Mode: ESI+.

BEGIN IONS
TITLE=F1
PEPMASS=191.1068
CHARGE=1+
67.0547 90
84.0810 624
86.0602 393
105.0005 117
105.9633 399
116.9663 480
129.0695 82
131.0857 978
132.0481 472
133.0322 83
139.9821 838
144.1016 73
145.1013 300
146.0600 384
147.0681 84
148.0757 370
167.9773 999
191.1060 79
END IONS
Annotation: Precursor loses CH2O2 to 145.1013, C2H4O2 to 131.0857. Low-mass fragments fit 145.1013 C11H13+, 131.0857 C10H11+, 129.0695 C10H9+, 84.0810 C5H10N+, 67.0547 C5H7+. Often a marker: 84.0810 (lysine or pipecolate immonium); isomers are possible. RT 0.8 min.

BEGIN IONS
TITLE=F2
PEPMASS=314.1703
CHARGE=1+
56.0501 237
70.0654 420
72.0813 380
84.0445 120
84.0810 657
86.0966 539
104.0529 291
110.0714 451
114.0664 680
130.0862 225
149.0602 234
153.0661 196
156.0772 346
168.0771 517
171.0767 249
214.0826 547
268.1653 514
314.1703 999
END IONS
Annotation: Best ion formula, uncertain: C14H24N3O5+. Another ion of the same compound would help confirm this. Estimated probability 0.85. RT 0.8 min.
Fragment ions: 314.1703 C14H24N3O5+ precursor; 268.1653 C13H22N3O3+ (CH2O2 lost); 214.0826 C8H12N3O4+; 171.0767 C7H11N2O3+; 168.0771 C7H10N3O2+; 156.0772 C6H10N3O2+; 153.0661 C7H9N2O2+; 149.0602 C9H9O2+; 130.0862 C6H12NO2+; 114.0664 C4H8N3O+; 110.0714 C5H8N3+; 86.0966 C5H12N+; 84.0810 C5H10N+; 84.0445 C4H6NO+; 72.0813 C4H10N+; 70.0654 C4H8N+; 56.0501 C3H6N+

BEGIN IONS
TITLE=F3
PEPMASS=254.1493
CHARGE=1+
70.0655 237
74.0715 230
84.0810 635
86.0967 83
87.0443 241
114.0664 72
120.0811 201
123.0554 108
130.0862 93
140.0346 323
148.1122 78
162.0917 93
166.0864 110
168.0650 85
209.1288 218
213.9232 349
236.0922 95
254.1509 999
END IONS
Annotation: Precursor loses CH3NO to 209.1288. Low-mass fragments fit 148.1122 C10H14N+, 140.0346 C6H6NO3+, 120.0811 C8H10N+, 87.0443 C4H7O2+, 86.0967 C5H12N+, 84.0810 C5H10N+, 74.0715 C2H8N3+, 70.0655 C4H8N+. Often a marker: 120.0811 (phenylalanine immonium), 84.0810 (lysine or pipecolate immonium), 70.0655 (proline immonium); isomers are possible. RT 0.8 min.

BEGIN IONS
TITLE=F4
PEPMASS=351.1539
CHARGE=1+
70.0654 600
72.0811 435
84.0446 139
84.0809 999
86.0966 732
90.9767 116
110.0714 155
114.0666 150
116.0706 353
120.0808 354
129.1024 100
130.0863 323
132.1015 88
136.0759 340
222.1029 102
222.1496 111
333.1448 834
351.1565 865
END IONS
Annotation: Best ion formula, uncertain: C17H23N2O6+. Estimated probability 0.50. RT 0.9 min.
Fragment ions: 351.1565 C17H23N2O6+ precursor; 333.1448 C17H21N2O5+ (H2O lost); 222.1496 C13H20NO2+; 222.1029 C16H14O+•; 136.0759 C8H10NO+; 132.1015 C6H14NO2+; 130.0863 C6H12NO2+; 129.1024 C6H13N2O+; 120.0808 C8H10N+; 116.0706 C5H10NO2+; 86.0966 C5H12N+; 84.0809 C5H10N+; 84.0446 C4H6NO+; 72.0811 C4H10N+; 70.0654 C4H8N+

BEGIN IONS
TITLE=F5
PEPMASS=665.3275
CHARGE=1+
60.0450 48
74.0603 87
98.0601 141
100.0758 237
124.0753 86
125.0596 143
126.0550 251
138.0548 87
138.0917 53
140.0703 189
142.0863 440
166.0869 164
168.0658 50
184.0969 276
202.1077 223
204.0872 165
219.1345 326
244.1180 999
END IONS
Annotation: Low-mass fragments fit 138.0917 C8H12NO+, 74.0603 C3H8NO+. RT 0.9 min.

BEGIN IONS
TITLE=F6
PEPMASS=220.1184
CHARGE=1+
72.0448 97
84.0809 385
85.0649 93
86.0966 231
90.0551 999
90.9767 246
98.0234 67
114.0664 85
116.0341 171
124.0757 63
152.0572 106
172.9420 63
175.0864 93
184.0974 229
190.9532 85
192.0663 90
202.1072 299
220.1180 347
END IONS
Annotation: Likely pantothenic acid, CC(C)(CO)C(O)C(=O)NCCC(=O)O (C9H17NO5, [M+H]+). Class: Organooxygen compounds. Estimated probability 0.83. RT 0.9 min.
Fragment ions: 220.1180 C9H18NO5+ precursor; 202.1072 C9H16NO4+ (H2O lost); 184.0974 C9H14NO3+ (2 H2O lost); 124.0757 C7H10NO+ (C2H8O4 lost); 116.0341 C4H6NO3+ (piece *C(=O)NCCC(=O)O); 98.0234 C4H4NO2+; 90.0551 C3H8NO2+; 86.0966 C5H12N+; 85.0649 C5H9O+; 84.0809 C5H10N+; 72.0448 C3H6NO+
Ranked candidates for C9H17NO5 [M+H]+: pantothenic acid, CC(C)(CO)C(O)C(=O)NCCC(=O)O 0.83; something else 0.17

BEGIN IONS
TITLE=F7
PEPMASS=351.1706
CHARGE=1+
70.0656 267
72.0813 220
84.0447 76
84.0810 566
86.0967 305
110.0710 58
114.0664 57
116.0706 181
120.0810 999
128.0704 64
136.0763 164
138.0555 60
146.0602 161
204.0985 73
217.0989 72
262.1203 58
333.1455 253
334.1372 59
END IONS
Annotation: Low-mass fragments fit 138.0555 C7H8NO2+, 136.0763 C8H10NO+, 120.0810 C8H10N+, 116.0706 C5H10NO2+, 110.0710 C5H8N3+, 86.0967 C5H12N+, 84.0810 C5H10N+, 84.0447 C4H6NO+, 72.0813 C4H10N+, 70.0656 C4H8N+. Often a marker: 136.0763 (tyrosine immonium), 120.0810 (phenylalanine immonium), 86.0967 (leucine or isoleucine immonium); isomers are possible. RT 1.0 min.

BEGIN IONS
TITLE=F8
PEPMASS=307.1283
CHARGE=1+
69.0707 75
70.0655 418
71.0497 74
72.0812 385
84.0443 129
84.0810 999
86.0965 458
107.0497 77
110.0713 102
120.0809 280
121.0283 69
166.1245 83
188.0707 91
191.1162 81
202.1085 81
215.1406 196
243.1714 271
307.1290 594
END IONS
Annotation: Best ion formula, uncertain: C15H19N2O5+. Another ion of the same compound would help confirm this. Estimated probability 0.53. RT 1.0 min.
Fragment ions: 307.1290 C15H19N2O5+ precursor; 202.1085 C9H16NO4+; 188.0707 C11H10NO2+; 121.0283 C7H5O2+; 120.0809 C8H10N+; 107.0497 C7H7O+; 86.0965 C5H12N+; 84.0810 C5H10N+; 84.0443 C4H6NO+; 72.0812 C4H10N+; 71.0497 C4H7O+; 70.0655 C4H8N+; 69.0707 C5H9+

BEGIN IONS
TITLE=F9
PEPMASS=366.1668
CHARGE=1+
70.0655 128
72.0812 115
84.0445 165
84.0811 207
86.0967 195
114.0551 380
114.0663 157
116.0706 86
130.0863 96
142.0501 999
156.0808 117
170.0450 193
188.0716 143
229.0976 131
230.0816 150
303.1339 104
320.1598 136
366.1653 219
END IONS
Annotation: Candidate ion formulas, none certain: C17H24N3O6+ 0.65. If right, neutral C17H23N3O6, [M+H]+. Assuming C17H24N3O6+: main product ions: 320.1598 C16H22N3O4+, 303.1339 C16H19N2O4+, 230.0816 C13H12NO3+, 229.0976 C13H13N2O2+, 188.0716 C11H10NO2+, 170.0450 C7H8NO4+, 156.0808 C11H10N+, 142.0501 C6H8NO3+, 130.0863 C6H12NO2+, 116.0706 C5H10NO2+, 114.0663 C4H8N3O+, 114.0551 C5H8NO2+, 86.0967 C5H12N+, 84.0811 C5H10N+, 84.0445 C4H6NO+, 72.0812 C4H10N+, 70.0655 C4H8N+. RT 1.0 min.

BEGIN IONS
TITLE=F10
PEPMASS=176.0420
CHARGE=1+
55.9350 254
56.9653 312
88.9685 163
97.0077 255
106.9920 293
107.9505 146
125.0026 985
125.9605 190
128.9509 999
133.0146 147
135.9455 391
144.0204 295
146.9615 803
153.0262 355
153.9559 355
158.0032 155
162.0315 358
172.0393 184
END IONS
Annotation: Not annotated. RT 1.0 min.

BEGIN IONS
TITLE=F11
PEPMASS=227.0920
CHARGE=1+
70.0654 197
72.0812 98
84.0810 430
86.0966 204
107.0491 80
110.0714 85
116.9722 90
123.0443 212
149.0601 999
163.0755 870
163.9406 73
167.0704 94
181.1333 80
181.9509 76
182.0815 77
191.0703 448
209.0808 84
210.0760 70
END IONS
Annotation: Precursor loses 2 H2O to 191.0703, CH2O2 + H2O to 163.0755. Low-mass fragments fit 123.0443 C7H7O2+, 84.0810 C5H10N+, 72.0812 C4H10N+, 70.0654 C4H8N+. Often a marker: 84.0810 (lysine or pipecolate immonium), 70.0654 (proline immonium); isomers are possible. RT 1.0 min.

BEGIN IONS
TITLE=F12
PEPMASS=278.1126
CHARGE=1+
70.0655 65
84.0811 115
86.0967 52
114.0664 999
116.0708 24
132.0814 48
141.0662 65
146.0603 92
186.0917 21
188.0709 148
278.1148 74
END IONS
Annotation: Low-mass fragments fit 86.0967 C5H12N+, 84.0811 C5H10N+, 70.0655 C4H8N+. Candidate ion formulas, none certain: C13H16N3O4+ 0.48. RT 1.1 min.

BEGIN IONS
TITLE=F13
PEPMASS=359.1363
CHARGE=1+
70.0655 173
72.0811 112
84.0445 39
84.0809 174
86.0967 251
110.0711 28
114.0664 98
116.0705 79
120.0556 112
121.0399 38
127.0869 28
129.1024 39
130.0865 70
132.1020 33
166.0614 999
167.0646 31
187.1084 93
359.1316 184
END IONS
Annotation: Low-mass fragments fit 120.0556 C6H6N3+, 116.0705 C5H10NO2+, 86.0967 C5H12N+, 84.0809 C5H10N+, 72.0811 C4H10N+, 70.0655 C4H8N+. Often a marker: 86.0967 (leucine or isoleucine immonium), 84.0809 (lysine or pipecolate immonium), 70.0655 (proline immonium); isomers are possible. Candidate ion formulas, none certain: C17H19N4O5+ 0.20. RT 1.2 min.

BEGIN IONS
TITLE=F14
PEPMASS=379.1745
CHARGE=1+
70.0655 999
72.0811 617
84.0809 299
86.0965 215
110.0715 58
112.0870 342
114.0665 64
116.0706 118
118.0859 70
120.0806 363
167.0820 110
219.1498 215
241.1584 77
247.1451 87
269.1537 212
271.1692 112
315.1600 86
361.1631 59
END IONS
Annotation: Low-mass fragments fit 120.0806 C8H10N+, 118.0859 C5H12NO2+, 116.0706 C5H10NO2+, 86.0965 C5H12N+, 84.0809 C5H10N+, 72.0811 C4H10N+, 70.0655 C4H8N+. Often a marker: 120.0806 (phenylalanine immonium), 86.0965 (leucine or isoleucine immonium), 84.0809 (lysine or pipecolate immonium); isomers are possible. RT 1.2 min.

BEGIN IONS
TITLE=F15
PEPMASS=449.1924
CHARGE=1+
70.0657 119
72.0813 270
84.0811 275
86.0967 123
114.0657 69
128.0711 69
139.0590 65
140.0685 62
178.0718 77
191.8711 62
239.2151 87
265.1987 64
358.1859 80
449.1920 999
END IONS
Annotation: Low-mass fragments fit 128.0711 C6H10NO2+, 114.0657 C4H8N3O+, 86.0967 C5H12N+, 84.0811 C5H10N+, 72.0813 C4H10N+, 70.0657 C4H8N+. Often a marker: 86.0967 (leucine or isoleucine immonium), 84.0811 (lysine or pipecolate immonium), 70.0657 (proline immonium); isomers are possible. RT 1.2 min.

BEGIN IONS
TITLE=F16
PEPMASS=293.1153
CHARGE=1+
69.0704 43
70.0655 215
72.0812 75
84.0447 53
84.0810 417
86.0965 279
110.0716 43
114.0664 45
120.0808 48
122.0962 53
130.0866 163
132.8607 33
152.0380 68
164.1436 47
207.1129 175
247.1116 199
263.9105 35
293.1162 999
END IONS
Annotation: Low-mass fragments fit 164.1436 C11H18N+, 130.0866 C6H12NO2+, 122.0962 C8H12N+, 120.0808 C8H10N+, 86.0965 C5H12N+, 84.0810 C5H10N+, 84.0447 C4H6NO+, 72.0812 C4H10N+, 70.0655 C4H8N+, 69.0704 C5H9+. Often a marker: 86.0965 (leucine or isoleucine immonium), 84.0810 (lysine or pipecolate immonium), 70.0655 (proline immonium); isomers are possible. RT 1.3 min.

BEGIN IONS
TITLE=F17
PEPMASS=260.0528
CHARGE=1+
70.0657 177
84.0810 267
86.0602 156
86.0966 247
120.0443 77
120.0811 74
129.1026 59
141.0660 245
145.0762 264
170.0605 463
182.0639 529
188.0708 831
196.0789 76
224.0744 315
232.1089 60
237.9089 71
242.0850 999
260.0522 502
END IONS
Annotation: Low-mass fragments fit 141.0660 C6H9N2O2+, 120.0811 C8H10N+, 86.0602 C4H8NO+, 70.0657 C4H8N+. Often a marker: 70.0657 (proline immonium); isomers are possible. RT 1.4 min.

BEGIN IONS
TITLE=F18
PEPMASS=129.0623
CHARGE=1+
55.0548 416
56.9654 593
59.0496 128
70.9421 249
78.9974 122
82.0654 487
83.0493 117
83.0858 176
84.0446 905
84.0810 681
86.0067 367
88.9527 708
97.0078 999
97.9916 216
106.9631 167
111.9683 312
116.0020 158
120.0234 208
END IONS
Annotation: Low-mass fragments fit 84.0810 C5H10N+, 83.0858 C6H11+, 82.0654 C5H8N+, 59.0496 C3H7O+, 55.0548 C4H7+. Often a marker: 84.0810 (lysine or pipecolate immonium); isomers are possible. RT 1.4 min.

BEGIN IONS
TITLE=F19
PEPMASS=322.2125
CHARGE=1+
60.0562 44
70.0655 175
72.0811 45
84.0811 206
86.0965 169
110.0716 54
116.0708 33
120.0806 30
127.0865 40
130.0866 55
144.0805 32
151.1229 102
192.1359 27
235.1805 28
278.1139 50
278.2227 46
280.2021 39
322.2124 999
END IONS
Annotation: Precursor loses C2H2O to 280.2021, CO2 to 278.2227. Candidate ion formulas, none certain: C17H28N3O3+ 0.87. If right, neutral C17H27N3O3, [M+H]+. Assuming C17H28N3O3+: fragment formulas: 280.2021 C15H26N3O2+, 278.2227 C16H28N3O+, 235.1805 C14H23N2O+, 151.1229 C9H15N2+, 144.0805 C10H10N+, 130.0866 C6H12NO2+, 127.0865 C6H11N2O+, 120.0806 C8H10N+, 116.0708 C5H10NO2+, 110.0716 C5H8N3+, 86.0965 C5H12N+, 84.0811 C5H10N+, 72.0811 C4H10N+, 70.0655 C4H8N+. RT 1.5 min.

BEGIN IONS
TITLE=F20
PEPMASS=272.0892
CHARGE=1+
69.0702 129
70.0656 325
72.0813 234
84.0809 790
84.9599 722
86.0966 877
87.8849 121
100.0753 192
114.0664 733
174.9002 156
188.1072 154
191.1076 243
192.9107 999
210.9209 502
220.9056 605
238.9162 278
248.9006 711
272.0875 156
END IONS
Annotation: Low-mass fragments fit 86.0966 C5H12N+, 84.0809 C5H10N+, 72.0813 C4H10N+, 70.0656 C4H8N+, 69.0702 C5H9+. Often a marker: 86.0966 (leucine or isoleucine immonium), 84.0809 (lysine or pipecolate immonium), 70.0656 (proline immonium); isomers are possible. RT 1.6 min.

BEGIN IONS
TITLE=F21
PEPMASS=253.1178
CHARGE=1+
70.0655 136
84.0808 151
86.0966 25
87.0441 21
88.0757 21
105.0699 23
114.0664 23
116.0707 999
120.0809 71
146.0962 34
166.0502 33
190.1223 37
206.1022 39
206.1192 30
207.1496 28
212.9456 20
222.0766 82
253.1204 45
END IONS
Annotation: Best ion formula, uncertain: C12H17N2O4+. Estimated probability 0.79. RT 1.7 min.
Fragment ions: 253.1204 C12H17N2O4+ precursor; 222.0766 C11H12NO4+ (CH5N lost); 120.0809 C8H10N+; 116.0707 C5H10NO2+; 84.0808 C5H10N+; 70.0655 C4H8N+

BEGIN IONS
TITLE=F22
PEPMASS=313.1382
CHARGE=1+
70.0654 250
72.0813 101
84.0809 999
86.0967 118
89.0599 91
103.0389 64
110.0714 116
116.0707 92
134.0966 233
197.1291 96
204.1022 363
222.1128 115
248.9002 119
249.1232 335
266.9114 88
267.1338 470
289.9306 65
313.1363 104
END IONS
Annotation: Best ion formula, uncertain: C14H21N2O6+. Estimated probability 0.58. RT 1.7 min.
Fragment ions: 313.1363 C14H21N2O6+ precursor; 267.1338 C13H19N2O4+ (CH2O2 lost); 249.1232 C13H17N2O3+ (CH2O2 + H2O lost); 222.1128 C12H16NO3+ (C2H5NO3 lost); 204.1022 C12H14NO2+; 197.1291 C10H17N2O2+; 134.0966 C9H12N+; 116.0707 C5H10NO2+; 103.0389 C4H7O3+; 89.0599 C4H9O2+; 86.0967 C5H12N+; 84.0809 C5H10N+; 72.0813 C4H10N+; 70.0654 C4H8N+
Ranked candidates for C14H17NO6 [M+NH4]+: 2-[[(1R)-1-carboxy-2-phenylethyl]amino]pentanedioic acid, O=C(O)CCC(NC(Cc1ccccc1)C(=O)O)C(=O)O 0.12; something else 0.88

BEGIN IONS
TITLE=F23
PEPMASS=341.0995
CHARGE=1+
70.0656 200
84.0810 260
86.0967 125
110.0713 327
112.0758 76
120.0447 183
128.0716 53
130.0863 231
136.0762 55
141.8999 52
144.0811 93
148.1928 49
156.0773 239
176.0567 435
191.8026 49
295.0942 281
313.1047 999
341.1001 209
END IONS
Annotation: C15H13N6O4+; most likely C15H12N6O4 as [M+H]+. No structure assigned. Class: Pteridines and derivatives. Estimated probability 0.74. RT 1.7 min.
Fragment ions: 341.1001 C15H13N6O4+ precursor; 313.1047 C14H13N6O3+ (CO lost); 295.0942 C14H11N6O2+ (CH2O2 lost); 176.0567 C7H6N5O+; 144.0811 C10H10N+; 120.0447 C7H6NO+; 110.0713 C5H8N3+
Ranked candidates for C15H12N6O4 [M+H]+: Nc1nc2ncc(CN(C=O)c3ccc(C(=O)O)cc3)nc2c(=O)[nH]1 0.44; Nc1nc2ncc(CNc3ccc(C(=O)C(=O)O)cc3)nc2c(=O)[nH]1 0.12; Nc1nc2ncc(CNc3ccc(C(=O)OC=O)cc3)nc2c(=O)[nH]1 (in silico) 0.03; something else 0.41

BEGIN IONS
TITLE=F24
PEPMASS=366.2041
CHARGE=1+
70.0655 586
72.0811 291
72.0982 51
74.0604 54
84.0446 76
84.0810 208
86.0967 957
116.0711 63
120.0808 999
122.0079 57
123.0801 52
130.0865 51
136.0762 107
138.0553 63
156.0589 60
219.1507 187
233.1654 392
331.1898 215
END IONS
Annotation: Tentatively Ser-Leu-Phe, CC(C)CC(NC(=O)C(N)CO)C(=O)NC(Cc1ccccc1)C(=O)O or a related isomer (C18H27N3O5, [M+H]+). Estimated probability 0.52. RT 1.8 min.
Fragment ions: 331.1898 C18H25N3O3+•; 233.1654 C14H21N2O+; 138.0553 C7H8NO2+; 136.0762 C8H10NO+; 130.0865 C6H12NO2+; 123.0801 C8H11O+; 122.0079 C2H4NO5+; 120.0808 C8H10N+; 116.0711 C5H10NO2+; 86.0967 C5H12N+; 84.0810 C5H10N+; 84.0446 C4H6NO+; 74.0604 C3H8NO+; 72.0811 C4H10N+; 70.0655 C4H8N+

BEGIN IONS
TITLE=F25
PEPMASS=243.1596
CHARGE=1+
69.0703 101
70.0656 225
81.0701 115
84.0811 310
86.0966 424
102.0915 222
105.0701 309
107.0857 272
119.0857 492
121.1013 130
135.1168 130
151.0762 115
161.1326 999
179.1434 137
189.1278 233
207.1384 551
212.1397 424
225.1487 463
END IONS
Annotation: Precursor loses H2O to 225.1487, 2 H2O to 207.1384, 3 H2O to 189.1278, CH2O2 + H2O to 179.1434. Low-mass fragments fit 135.1168 C10H15+, 121.1013 C9H13+, 107.0857 C8H11+, 86.0966 C5H12N+, 84.0811 C5H10N+, 81.0701 C6H9+, 70.0656 C4H8N+, 69.0703 C5H9+. Often a marker: 86.0966 (leucine or isoleucine immonium), 84.0811 (lysine or pipecolate immonium), 70.0656 (proline immonium); isomers are possible. RT 1.9 min.
